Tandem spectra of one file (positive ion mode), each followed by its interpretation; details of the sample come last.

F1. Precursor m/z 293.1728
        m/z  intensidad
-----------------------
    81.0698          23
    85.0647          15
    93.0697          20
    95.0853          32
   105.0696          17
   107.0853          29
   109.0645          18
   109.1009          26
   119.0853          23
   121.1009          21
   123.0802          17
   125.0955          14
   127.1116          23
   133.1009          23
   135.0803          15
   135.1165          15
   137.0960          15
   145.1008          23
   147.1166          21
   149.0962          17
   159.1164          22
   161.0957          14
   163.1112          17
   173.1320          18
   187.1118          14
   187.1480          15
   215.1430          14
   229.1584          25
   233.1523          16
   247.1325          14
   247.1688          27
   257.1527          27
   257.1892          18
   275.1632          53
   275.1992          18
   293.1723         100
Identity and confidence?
Mass differences fit H2O to 275.1632, 2 H2O to 257.1527, C2H4O2 to 233.1523. By mass alone: 173.1320 C13H17+, 163.1112 C11H15O+, 159.1164 C12H15+, 147.1166 C11H15+, 137.0960 C9H13O+, 135.1165 C10H15+, 135.0803 C9H11O+, 127.1116 C8H15O+, 125.0955 C8H13O+, 123.0802 C8H11O+, 119.0853 C9H11+, 109.1009 C8H13+, 109.0645 C7H9O+, 107.0853 C8H11+, 105.0696 C8H9+, 95.0853 C7H11+, 93.0697 C7H9+, 85.0647 C5H9O+, 81.0698 C6H9+. No confident formula. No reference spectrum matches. Retention 7.9 min.

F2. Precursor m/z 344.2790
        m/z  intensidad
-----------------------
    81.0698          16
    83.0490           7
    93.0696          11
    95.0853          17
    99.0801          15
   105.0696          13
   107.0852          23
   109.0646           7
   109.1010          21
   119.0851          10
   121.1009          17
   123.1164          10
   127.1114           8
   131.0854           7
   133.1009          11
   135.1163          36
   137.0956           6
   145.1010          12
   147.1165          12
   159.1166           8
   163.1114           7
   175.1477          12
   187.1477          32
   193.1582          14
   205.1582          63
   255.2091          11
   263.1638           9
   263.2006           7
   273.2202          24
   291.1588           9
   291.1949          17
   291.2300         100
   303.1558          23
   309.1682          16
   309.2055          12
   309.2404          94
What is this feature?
Likely formula C19H34O4 ([M+NH4]+, ion C19H38NO4+). Retention 7.9 min.

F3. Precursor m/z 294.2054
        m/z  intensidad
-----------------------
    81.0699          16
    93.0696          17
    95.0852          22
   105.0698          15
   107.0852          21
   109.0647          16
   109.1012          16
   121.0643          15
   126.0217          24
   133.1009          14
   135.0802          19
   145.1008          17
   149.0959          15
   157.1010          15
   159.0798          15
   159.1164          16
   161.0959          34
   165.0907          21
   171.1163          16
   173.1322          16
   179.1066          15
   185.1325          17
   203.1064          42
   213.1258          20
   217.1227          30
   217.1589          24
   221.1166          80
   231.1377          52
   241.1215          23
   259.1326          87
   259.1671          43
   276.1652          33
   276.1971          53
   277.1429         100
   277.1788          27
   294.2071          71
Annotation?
Ion formula probably C17H28NO3+. Estimated probability 0.62. Retention 7.9 min.
Peak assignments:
- 81.0699 C6H9+
- 93.0696 C7H9+
- 95.0852 C7H11+ (loss of C10H17NO3)
- 105.0698 C8H9+ (loss of C9H19NO3)
- 107.0852 C8H11+ (loss of C9H17NO3)
- 109.0647 C7H9O+ (loss of C10H19NO2)
- 109.1012 C8H13+ (loss of C9H15NO3)
- 121.0643 C8H9O+ (loss of C9H19NO2)
- 135.0802 C9H11O+ (loss of C8H17NO2)
- 149.0959 C10H13O+ (loss of C7H15NO2)
- 157.1010 C12H13+ (loss of C5H15NO3)
- 159.0798 C11H11O+ (loss of C6H17NO2)
- 159.1164 C12H15+ (loss of C5H13NO3)
- 161.0959 C11H13O+ (loss of C6H15NO2)
- 165.0907 C10H13O2+ (loss of C7H15NO)
- 173.1322 C13H17+ (loss of C4H11NO3)
- 179.1066 C11H15O2+ (loss of C6H13NO)
- 185.1325 C14H17+ (loss of C3H11NO3)
- 217.1227 C14H17O2+ (loss of C3H11NO)
- 217.1589 C15H21O+ (loss of C2H7NO2)
- 221.1166 C13H17O3+ (loss of C4H11N)
- 231.1377 C15H19O2+ (loss of C2H9NO)
- 277.1788 C17H25O3+ (loss of NH3)
- 294.2071 C17H28NO3+ (precursor)

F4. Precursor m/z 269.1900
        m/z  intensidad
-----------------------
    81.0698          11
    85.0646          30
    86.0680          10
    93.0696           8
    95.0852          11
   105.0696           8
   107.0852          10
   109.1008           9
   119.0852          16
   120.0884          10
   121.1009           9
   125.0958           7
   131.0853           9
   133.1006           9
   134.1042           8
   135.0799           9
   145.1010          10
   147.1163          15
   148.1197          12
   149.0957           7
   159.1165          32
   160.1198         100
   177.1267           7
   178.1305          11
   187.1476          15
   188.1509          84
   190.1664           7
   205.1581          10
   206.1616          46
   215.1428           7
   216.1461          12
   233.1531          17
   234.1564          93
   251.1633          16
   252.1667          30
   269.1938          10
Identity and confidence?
Ion formula probably C19H25O+. May be an in-source fragment. Much of the strong signal is not assigned to this ion. Retention 7.9 min.

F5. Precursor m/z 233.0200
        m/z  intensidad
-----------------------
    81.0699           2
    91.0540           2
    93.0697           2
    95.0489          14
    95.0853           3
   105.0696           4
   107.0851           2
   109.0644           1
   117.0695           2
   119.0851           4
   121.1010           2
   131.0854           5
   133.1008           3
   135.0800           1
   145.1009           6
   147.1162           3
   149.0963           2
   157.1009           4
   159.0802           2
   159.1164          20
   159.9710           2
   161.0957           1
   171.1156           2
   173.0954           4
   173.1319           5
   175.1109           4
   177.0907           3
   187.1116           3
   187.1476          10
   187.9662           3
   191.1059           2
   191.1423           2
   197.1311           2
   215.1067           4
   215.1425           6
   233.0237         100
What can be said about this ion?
By mass alone: 109.0644 C7H9O+, 95.0489 C6H7O+, 93.0697 C7H9+, 91.0540 C7H7+, 81.0699 C6H9+. No confident formula. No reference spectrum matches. Retention 8.0 min.

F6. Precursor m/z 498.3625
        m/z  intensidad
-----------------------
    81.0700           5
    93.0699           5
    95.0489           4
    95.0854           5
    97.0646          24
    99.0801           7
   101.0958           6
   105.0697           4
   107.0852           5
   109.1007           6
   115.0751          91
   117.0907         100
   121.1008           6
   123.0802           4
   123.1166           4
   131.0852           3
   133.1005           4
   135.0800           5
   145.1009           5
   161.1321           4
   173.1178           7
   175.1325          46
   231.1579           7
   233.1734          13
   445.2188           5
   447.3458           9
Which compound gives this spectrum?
Likely formula C24H48O9 ([M+NH4]+, ion C24H52NO9+). Estimated probability 0.89. Retention 8.0 min.
Peak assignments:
- 81.0700 C6H9+
- 93.0699 C7H9+
- 95.0489 C6H7O+
- 95.0854 C7H11+
- 97.0646 C6H9O+
- 99.0801 C6H11O+
- 101.0958 C6H13O+
- 105.0697 C8H9+
- 107.0852 C8H11+
- 109.1007 C8H13+
- 115.0751 C6H11O2+
- 117.0907 C6H13O2+
- 123.0802 C8H11O+
- 135.0800 C9H11O+
- 175.1325 C9H19O3+
- 231.1579 C12H23O4+
- 233.1734 C12H25O4+

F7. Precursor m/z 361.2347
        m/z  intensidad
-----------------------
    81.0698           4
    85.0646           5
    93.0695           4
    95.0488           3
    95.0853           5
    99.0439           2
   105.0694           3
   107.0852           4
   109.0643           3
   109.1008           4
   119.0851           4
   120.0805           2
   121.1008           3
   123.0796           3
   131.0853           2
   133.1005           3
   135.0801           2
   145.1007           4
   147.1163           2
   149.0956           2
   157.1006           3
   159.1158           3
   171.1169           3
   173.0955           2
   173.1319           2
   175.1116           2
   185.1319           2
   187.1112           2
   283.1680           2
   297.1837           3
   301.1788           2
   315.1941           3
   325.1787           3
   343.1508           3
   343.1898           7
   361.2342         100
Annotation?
By mass alone: 157.1006 C12H13+, 149.0956 C10H13O+, 147.1163 C11H15+, 135.0801 C9H11O+, 131.0853 C10H11+, 120.0805 C8H10N+, 119.0851 C9H11+, 109.1008 C8H13+, 109.0643 C7H9O+, 107.0852 C8H11+, 105.0694 C8H9+, 99.0439 C5H7O2+, 95.0853 C7H11+, 95.0488 C6H7O+, 93.0695 C7H9+, 85.0646 C5H9O+, 81.0698 C6H9+. No confident formula. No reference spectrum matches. Retention 8.0 min.

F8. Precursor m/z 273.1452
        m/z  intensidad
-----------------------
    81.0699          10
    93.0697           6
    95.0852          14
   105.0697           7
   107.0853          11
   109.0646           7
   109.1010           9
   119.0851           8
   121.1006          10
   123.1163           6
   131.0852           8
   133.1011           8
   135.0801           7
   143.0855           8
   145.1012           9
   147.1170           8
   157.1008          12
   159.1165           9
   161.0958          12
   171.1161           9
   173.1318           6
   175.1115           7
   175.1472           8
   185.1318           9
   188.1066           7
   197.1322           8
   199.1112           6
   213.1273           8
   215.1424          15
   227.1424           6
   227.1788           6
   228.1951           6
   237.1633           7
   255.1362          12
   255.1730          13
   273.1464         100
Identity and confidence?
Ion formula probably C15H22NaO3+. Estimated probability 0.52. Retention 8.1 min.
Peak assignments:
- 81.0699 C6H9+ (loss of C9H13NaO3)
- 93.0697 C7H9+ (loss of C8H13NaO3)
- 95.0852 C7H11+ (loss of C8H11NaO3)
- 105.0697 C8H9+ (loss of C7H13NaO3)
- 107.0853 C8H11+ (loss of C7H11NaO3)
- 109.0646 C7H9O+ (loss of C8H13NaO2)
- 109.1010 C8H13+ (loss of C7H9NaO3)
- 119.0851 C9H11+ (loss of C6H11NaO3)
- 123.1163 C9H15+ (loss of C6H7NaO3)
- 131.0852 C10H11+ (loss of C5H11NaO3)
- 135.0801 C9H11O+ (loss of C6H11NaO2)
- 143.0855 C11H11+ (loss of C4H11NaO3)
- 147.1170 C11H15+ (loss of C4H7NaO3)
- 157.1008 C12H13+ (loss of C3H9NaO3)
- 159.1165 C12H15+ (loss of C3H7NaO3)
- 161.0958 C11H13O+ (loss of C4H9NaO2)
- 171.1161 C13H15+ (loss of C2H7NaO3)
- 173.1318 C13H17+ (loss of C2H5NaO3)
- 175.1115 C12H15O+ (loss of C3H7NaO2)
- 175.1472 C13H19+ (loss of C2H3NaO3)
- 185.1318 C14H17+ (loss of CH5NaO3)
- 197.1322 C15H17+ (loss of H5NaO3)
- 199.1112 C14H15O+ (loss of CH7NaO2)
- 213.1273 C15H17O+ (loss of H5NaO2)
- 215.1424 C15H19O+ (loss of H3NaO2)
- 273.1464 C15H22NaO3+ (precursor)

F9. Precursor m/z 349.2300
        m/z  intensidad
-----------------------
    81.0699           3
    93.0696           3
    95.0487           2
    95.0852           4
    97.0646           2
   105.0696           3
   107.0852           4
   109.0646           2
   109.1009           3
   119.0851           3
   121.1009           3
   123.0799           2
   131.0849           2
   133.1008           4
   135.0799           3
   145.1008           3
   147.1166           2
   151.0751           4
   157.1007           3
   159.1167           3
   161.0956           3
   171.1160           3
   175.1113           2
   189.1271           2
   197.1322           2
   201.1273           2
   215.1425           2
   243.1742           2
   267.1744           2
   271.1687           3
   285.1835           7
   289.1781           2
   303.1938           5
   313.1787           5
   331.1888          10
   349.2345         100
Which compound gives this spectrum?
By mass alone: 171.1160 C13H15+, 159.1167 C12H15+, 157.1007 C12H13+, 147.1166 C11H15+, 135.0799 C9H11O+, 131.0849 C10H11+, 123.0799 C8H11O+, 119.0851 C9H11+, 109.1009 C8H13+, 109.0646 C7H9O+, 107.0852 C8H11+, 105.0696 C8H9+, 97.0646 C6H9O+, 95.0852 C7H11+, 95.0487 C6H7O+, 93.0696 C7H9+, 81.0699 C6H9+. No confident formula. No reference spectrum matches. Retention 8.1 min.

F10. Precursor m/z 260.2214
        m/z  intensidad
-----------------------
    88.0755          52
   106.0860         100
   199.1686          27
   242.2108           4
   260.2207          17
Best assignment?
Likely N,N-bis(2-hydroxyethyl)decanamide, CCCCCCCCCC(=O)N(CCO)CCO (C14H29NO3, [M+H]+). Estimated probability 0.77. Retention 8.3 min.
Peak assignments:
- 88.0755 C4H10NO+ (loss of C10H20O2)
- 106.0860 C4H12NO2+ (loss of C10H18O)
- 199.1686 C12H23O2+ (loss of C2H7NO)
- 242.2108 C14H28NO2+ (loss of H2O)
- 260.2207 C14H30NO3+ (precursor)
Candidates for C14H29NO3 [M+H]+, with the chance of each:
- 0.77 N,N-bis(2-hydroxyethyl)decanamide, CCCCCCCCCC(=O)N(CCO)CCO
- 0.23 something else

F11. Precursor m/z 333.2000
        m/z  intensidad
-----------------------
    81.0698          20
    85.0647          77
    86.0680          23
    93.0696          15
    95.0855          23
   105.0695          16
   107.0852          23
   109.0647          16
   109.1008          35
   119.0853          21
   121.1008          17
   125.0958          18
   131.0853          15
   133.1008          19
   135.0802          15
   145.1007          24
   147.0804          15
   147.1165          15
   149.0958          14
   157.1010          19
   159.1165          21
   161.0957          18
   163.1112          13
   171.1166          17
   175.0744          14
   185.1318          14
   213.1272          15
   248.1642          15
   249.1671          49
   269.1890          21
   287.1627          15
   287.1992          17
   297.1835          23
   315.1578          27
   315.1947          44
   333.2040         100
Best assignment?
By mass alone: 171.1166 C13H15+, 163.1112 C11H15O+, 159.1165 C12H15+, 157.1010 C12H13+, 149.0958 C10H13O+, 147.1165 C11H15+, 135.0802 C9H11O+, 131.0853 C10H11+, 125.0958 C8H13O+, 119.0853 C9H11+, 109.1008 C8H13+, 109.0647 C7H9O+, 107.0852 C8H11+, 105.0695 C8H9+, 95.0855 C7H11+, 93.0696 C7H9+, 85.0647 C5H9O+, 81.0698 C6H9+. No confident formula. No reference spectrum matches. Retention 8.3 min.

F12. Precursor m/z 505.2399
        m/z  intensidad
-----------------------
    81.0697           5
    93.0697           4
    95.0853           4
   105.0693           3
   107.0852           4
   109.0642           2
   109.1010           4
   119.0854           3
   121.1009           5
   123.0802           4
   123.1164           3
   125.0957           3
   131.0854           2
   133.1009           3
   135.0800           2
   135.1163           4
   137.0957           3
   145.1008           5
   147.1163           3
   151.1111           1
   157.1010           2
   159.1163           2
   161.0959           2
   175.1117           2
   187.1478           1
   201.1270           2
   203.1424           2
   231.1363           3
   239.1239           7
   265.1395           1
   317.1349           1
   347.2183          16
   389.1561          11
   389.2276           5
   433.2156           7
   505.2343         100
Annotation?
By mass alone: 159.1163 C12H15+, 157.1010 C12H13+, 151.1111 C10H15O+, 147.1163 C11H15+, 137.0957 C9H13O+, 135.1163 C10H15+, 135.0800 C9H11O+, 131.0854 C10H11+, 125.0957 C8H13O+, 123.1164 C9H15+, 123.0802 C8H11O+, 119.0854 C9H11+, 109.1010 C8H13+, 109.0642 C7H9O+, 107.0852 C8H11+, 105.0693 C8H9+, 95.0853 C7H11+, 93.0697 C7H9+, 81.0697 C6H9+. No confident formula. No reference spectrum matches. Retention 8.3 min.

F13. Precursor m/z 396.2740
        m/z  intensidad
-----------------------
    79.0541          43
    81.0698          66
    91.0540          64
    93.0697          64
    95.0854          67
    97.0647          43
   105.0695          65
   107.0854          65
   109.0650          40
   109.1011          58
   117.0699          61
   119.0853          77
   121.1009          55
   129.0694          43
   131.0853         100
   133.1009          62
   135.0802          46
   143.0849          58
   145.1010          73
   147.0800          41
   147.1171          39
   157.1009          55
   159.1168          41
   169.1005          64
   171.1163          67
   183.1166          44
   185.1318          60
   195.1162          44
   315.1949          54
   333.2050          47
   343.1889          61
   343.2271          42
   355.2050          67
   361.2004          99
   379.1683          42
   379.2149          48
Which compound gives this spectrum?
Likely formula C22H34O5 ([M+NH4]+, ion C22H38NO5+). Estimated probability 0.87. Retention 8.4 min.
Peak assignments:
- 79.0541 C6H7+
- 81.0698 C6H9+
- 91.0540 C7H7+
- 93.0697 C7H9+
- 95.0854 C7H11+
- 97.0647 C6H9O+
- 105.0695 C8H9+
- 107.0854 C8H11+
- 109.0650 C7H9O+
- 109.1011 C8H13+
- 117.0699 C9H9+
- 119.0853 C9H11+
- 129.0694 C10H9+
- 131.0853 C10H11+
- 135.0802 C9H11O+
- 143.0849 C11H11+
- 147.0800 C10H11O+
- 147.1171 C11H15+
- 157.1009 C12H13+
- 159.1168 C12H15+
- 169.1005 C13H13+
- 171.1163 C13H15+
- 183.1166 C14H15+
- 185.1318 C14H17+
- 195.1162 C15H15+
- 315.1949 C20H27O3+ (loss of C2H11NO2)
- 333.2050 C20H29O4+ (loss of C2H9NO)
- 343.2271 C22H31O3+ (loss of 2 H2O + NH3)

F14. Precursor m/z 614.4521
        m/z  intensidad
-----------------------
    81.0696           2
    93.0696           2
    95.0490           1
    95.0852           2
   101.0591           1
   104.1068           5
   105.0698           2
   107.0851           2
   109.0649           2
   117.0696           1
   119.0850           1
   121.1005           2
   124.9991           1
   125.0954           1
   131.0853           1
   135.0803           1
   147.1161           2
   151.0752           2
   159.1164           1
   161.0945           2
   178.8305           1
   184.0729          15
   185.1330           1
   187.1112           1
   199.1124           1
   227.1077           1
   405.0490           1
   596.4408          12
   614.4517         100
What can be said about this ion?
Mass differences fit H2O to 596.4408. Ranked ion formulas (unconfirmed): C36H60N3O5+ 0.88. Top candidate: [M+H]+ of C36H59N3O5. Assuming C36H60N3O5+: peaks explained: 596.4408 C36H58N3O4+, 187.1112 C13H15O+, 185.1330 C14H17+, 159.1164 C12H15+, 151.0752 C9H11O2+, 147.1161 C11H15+, 135.0803 C9H11O+, 131.0853 C10H11+, 125.0954 C8H13O+, 119.0850 C9H11+, 117.0696 C9H9+, 109.0649 C7H9O+, 107.0851 C8H11+, 105.0698 C8H9+, 104.1068 C5H14NO+, 101.0591 C5H9O2+, 95.0852 C7H11+, 95.0490 C6H7O+, 93.0696 C7H9+, 81.0696 C6H9+. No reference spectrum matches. Retention 8.5 min.

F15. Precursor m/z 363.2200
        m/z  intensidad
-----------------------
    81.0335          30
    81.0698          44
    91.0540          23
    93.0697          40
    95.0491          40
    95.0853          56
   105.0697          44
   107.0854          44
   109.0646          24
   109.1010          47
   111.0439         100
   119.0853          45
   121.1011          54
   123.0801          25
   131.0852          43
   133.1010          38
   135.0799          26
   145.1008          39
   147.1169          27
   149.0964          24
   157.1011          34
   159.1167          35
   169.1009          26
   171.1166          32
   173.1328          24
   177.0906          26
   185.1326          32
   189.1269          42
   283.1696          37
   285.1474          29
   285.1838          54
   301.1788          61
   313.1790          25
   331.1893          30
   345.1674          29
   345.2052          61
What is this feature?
By mass alone: 171.1166 C13H15+, 169.1009 C13H13+, 159.1167 C12H15+, 157.1011 C12H13+, 147.1169 C11H15+, 135.0799 C9H11O+, 131.0852 C10H11+, 123.0801 C8H11O+, 119.0853 C9H11+, 111.0439 C6H7O2+, 109.1010 C8H13+, 109.0646 C7H9O+, 107.0854 C8H11+, 105.0697 C8H9+, 95.0853 C7H11+, 95.0491 C6H7O+, 93.0697 C7H9+, 91.0540 C7H7+, 81.0698 C6H9+, 81.0335 C5H5O+. No confident formula. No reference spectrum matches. Retention 8.5 min.

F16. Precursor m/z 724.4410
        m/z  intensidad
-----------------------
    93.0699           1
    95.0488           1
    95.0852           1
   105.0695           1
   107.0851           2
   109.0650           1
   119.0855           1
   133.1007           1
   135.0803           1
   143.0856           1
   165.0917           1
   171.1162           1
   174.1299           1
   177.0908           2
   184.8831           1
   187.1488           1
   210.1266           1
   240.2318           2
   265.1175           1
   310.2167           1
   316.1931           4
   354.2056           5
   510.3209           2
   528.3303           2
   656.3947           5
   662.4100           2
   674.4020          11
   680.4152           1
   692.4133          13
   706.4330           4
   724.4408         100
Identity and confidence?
Mass differences fit CH4O to 692.4133. By mass alone: 171.1162 C13H15+, 143.0856 C11H11+, 135.0803 C9H11O+, 119.0855 C9H11+, 109.0650 C7H9O+, 107.0851 C8H11+, 105.0695 C8H9+, 95.0852 C7H11+, 95.0488 C6H7O+, 93.0699 C7H9+. No confident formula. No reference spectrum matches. Retention 8.5 min.
